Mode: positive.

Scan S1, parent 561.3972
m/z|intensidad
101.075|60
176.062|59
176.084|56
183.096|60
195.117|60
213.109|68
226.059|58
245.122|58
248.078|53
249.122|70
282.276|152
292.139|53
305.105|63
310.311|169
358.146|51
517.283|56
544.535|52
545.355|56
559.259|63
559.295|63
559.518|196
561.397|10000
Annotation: Ion formula probably C28H58NaO9+. This ion alone may not settle the call. Eluted at 9.1 min.

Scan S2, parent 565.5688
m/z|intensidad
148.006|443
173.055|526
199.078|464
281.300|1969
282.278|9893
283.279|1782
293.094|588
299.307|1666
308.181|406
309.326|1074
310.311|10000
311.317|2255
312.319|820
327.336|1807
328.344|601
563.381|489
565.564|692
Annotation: Composition C36H73N2O2+; not identified further. A better scan would help confirm this. Eluted at 10.0 min.

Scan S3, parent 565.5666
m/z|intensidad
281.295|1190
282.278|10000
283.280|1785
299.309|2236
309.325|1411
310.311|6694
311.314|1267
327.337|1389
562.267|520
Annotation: Composition C36H73N2O2+; not identified further. A better scan would help confirm this. Eluted at 9.3 min.

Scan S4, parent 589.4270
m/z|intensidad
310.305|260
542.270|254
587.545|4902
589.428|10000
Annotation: Ion formula probably C30H62NaO9+. This ion alone may not settle the call. Eluted at 9.8 min.

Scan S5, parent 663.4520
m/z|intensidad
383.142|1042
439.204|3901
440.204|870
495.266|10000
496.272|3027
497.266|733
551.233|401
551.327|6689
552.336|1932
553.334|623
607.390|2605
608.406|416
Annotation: Likely Tris(2,4-di-tert-butylphenyl)phosphate, CC(C)(C)c1ccc(OP(=O)(Oc2ccc(C(C)(C)C)cc2C(C)(C)C)Oc2ccc(C(C)(C)C)cc2C(C)(C)C)c(C(C)(C)C)c1 (C42H63O4P, [M+H]+). Class: Organic phosphoric acids and derivatives. (p = 0.82). Eluted at 9.9 min.
Fragment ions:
552.336 = C34H49O4P+•
495.266 = C30H40O4P+ (C12H24 lost)
439.204 = C26H32O4P+
383.142 = C22H24O4P+
Ranked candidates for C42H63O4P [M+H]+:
Tris(2,4-di-tert-butylphenyl)phosphate, CC(C)(C)c1ccc(OP(=O)(Oc2ccc(C(C)(C)C)cc2C(C)(C)C)Oc2ccc(C(C)(C)C)cc2C(C)(C)C)c(C(C)(C)C)c1: 0.82
not listed: 0.18

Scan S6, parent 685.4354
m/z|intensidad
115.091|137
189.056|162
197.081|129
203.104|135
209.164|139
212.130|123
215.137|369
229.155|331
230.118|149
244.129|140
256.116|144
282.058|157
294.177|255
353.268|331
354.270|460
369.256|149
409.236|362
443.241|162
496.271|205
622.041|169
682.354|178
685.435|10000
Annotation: Composition C42H63NaO4P+; not identified further. This ion alone may not settle the call. Eluted at 9.9 min.

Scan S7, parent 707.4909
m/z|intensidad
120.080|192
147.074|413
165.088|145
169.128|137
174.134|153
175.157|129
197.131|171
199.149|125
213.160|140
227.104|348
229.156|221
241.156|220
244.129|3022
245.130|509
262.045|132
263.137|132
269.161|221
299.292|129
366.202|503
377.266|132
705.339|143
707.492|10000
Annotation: Ion formula probably C35H72NaO12+. This ion alone may not settle the call. (p = 0.73). Eluted at 9.4 min.
Fragment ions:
707.492 = C35H72NaO12+ precursor
269.161 = C11H25O7+
199.149 = C15H19+

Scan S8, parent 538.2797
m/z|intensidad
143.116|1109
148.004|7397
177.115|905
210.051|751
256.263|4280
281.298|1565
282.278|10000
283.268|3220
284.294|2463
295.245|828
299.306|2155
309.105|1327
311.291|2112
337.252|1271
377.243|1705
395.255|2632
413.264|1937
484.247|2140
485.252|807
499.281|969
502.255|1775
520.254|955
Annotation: Composition C26H45NNaO7S+; not identified further. A better scan would help confirm this. Eluted at 10.0 min.

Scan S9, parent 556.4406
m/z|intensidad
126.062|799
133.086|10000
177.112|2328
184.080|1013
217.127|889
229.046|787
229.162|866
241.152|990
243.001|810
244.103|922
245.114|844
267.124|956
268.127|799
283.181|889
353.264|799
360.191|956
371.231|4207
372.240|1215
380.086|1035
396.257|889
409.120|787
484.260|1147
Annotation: [M+NH4]+ of C28H58O9; a weak lead is Octaethylene glycol monododecyl ether, CCCCCCCCCCCCOCCOCCOCCOCCOCCOCCOCCOCCO or something close to it. Class: Organooxygen compounds. (p = 0.55). Eluted at 9.1 min.
Fragment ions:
371.231 = C16H35O9+ (C12H27N lost)
244.103 = C7H18NO8+
177.112 = C8H17O4+
133.086 = C6H13O3+
Ranked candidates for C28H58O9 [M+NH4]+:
Octaethylene glycol monododecyl ether, CCCCCCCCCCCCOCCOCCOCCOCCOCCOCCOCCOCCO: 0.55
not listed: 0.45

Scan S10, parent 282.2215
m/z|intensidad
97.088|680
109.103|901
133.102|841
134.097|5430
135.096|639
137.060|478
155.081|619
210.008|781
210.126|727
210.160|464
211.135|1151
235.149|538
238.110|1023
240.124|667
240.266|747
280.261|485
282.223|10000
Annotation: Ion formula probably C20H28N+. Eluted at 9.9 min.

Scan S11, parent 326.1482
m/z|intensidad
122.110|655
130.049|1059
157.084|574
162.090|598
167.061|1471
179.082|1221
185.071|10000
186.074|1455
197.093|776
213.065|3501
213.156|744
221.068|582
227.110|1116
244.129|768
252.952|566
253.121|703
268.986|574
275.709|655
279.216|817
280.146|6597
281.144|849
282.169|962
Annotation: Ion formula probably C18H20N3O3+. A better scan would help confirm this. (p = 0.69). Eluted at 8.9 min.
Fragment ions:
280.146 = C17H18N3O+ (CH2O2 lost)
197.093 = C9H13N2O3+ (C9H7N lost)
185.071 = C11H9N2O+ (C7H11NO2 lost)
179.082 = C9H11N2O2+ (C9H9NO lost)
167.061 = C11H7N2+ (C7H13NO3 lost)
Ranked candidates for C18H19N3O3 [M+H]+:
CC(C)CC(NC(=O)c1cc2c(cn1)[nH]c1ccccc12)C(=O)O: 0.32
CCC(C)C(NC(=O)c1cc2c(cn1)[nH]c1ccccc12)C(=O)O: 0.04
not listed: 0.64

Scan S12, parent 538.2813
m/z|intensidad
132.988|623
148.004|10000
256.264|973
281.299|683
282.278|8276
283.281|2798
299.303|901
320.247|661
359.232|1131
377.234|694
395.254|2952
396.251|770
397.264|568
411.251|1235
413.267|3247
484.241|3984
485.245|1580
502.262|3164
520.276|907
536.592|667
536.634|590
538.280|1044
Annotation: C26H45NNaO7S+; most likely C26H45NO7S as [M+Na]+. No structure assigned. (p = 0.94). Eluted at 9.8 min.
Fragment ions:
538.280 = C26H45NNaO7S+ precursor
413.267 = C24H38NaO4+ (C2H7NO3S lost)
397.264 = C19H41O6S+ (C7H4NNaO lost)
377.234 = C22H33O5+ (C4H12NNaO2S lost)
256.264 = C16H34NO+
Ranked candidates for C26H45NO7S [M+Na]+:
CC(CCC(=O)NCCS(=O)(=O)O)C1CCC2C3(O)CCC4CC(O)CCC4(C)C3CC(O)C12C: 0.21
CC(CCC(=O)NCCS(=O)(=O)O)C1CCC2C3C(O)CC4CC(O)CCC4(C)C3(O)CCC12C: 0.08
CC(CCC(=O)NCCS(=O)(=O)O)C1CCC2C3C(O)CC4CC(O)CCC4(C)C3C(O)CC12C: 0.08
CC(CCC(=O)NCCS(=O)(=O)O)C1CCC2C3CC(O)C4CC(O)CCC4(C)C3CC(O)C12C: 0.06
not listed: 0.57

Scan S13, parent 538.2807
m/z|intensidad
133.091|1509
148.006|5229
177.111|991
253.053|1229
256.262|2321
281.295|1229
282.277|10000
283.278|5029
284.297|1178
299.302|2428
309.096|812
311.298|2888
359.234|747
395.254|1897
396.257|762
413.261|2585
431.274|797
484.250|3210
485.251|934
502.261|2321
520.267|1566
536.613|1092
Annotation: Composition C26H45NNaO7S+; not identified further. A better scan would help confirm this. Eluted at 9.9 min.

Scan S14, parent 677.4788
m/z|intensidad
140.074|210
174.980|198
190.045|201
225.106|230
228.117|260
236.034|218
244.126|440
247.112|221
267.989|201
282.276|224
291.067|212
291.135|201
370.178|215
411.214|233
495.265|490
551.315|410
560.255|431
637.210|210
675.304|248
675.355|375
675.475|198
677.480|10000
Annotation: Ion formula probably C34H70NaO11+. This ion alone may not settle the call. Eluted at 9.8 min.

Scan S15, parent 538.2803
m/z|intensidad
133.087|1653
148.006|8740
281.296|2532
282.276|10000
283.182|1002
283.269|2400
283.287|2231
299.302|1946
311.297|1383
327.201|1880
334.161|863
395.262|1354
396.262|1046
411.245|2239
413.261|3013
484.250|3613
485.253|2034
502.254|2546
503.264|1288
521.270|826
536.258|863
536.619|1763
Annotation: Composition C26H45NNaO7S+; not identified further. Eluted at 9.8 min.

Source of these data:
Sample origin: Cutibacterium acnes
Instrument: maXis
Preparation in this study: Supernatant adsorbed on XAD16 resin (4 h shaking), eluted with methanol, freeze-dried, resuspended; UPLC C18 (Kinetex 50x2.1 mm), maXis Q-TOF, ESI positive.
Treatment: monoculture
Material: culture supernatant XAD16 extract
Setting: anaerobic culture
Strain: KPA171202
Medium: BHI liquid medium
Method: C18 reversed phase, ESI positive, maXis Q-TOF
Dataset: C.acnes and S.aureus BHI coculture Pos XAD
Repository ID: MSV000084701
